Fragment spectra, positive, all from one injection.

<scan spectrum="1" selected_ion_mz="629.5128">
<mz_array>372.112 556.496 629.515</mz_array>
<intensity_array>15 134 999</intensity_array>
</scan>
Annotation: Tentative composition C38H70NaO5+. This ion alone may not settle the call. It comes off at 468 s.

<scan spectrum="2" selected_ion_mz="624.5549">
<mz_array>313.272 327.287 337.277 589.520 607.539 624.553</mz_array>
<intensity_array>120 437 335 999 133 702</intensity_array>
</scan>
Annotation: Tentative composition C38H74NO5+. Likely class: Glycerolipids. This scan alone may not settle the call. (p = 0.85). It comes off at 471 s.
Peak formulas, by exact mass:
337.277 C24H35N+•
589.520 C38H69O4+ (H2O + NH3 lost)
624.553 C38H74NO5+ (precursor)

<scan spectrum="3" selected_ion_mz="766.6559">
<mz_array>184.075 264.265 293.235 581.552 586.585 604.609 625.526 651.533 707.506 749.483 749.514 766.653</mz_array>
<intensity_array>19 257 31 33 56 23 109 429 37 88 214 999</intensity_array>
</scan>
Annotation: Composition C46H88NO7+; not identified further. This scan alone may not settle the call. It comes off at 471 s.

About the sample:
Study design: Rats selectively bred for low (LCR) or high (HCR) running capacity were sampled at rest or after 10 minutes of exercise. Mitochondria isolated from gastrocnemius muscle were profiled by lipidomics-style LC-MS. The design compares exercise versus rest and the two lines.
Run type: pooled QC
Method: positive mode
Study: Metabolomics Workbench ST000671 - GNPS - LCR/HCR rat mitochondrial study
